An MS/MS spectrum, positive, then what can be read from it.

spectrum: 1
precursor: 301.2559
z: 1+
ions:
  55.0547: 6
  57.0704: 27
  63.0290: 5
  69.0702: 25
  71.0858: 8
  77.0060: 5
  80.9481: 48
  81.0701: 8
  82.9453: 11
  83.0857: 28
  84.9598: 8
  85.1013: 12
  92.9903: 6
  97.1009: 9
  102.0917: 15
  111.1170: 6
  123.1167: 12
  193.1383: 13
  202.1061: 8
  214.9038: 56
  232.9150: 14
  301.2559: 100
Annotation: Not annotated. Elutes at 5.3 min.

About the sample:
Source given for the study: environmental samples
MS platform: Q Exactive
Preparation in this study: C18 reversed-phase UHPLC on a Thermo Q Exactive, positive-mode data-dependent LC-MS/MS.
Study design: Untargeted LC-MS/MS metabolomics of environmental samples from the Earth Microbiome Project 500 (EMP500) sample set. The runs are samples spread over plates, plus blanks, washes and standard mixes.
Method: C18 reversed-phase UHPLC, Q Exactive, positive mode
Dataset: EMP 500 Metabolomics
Repository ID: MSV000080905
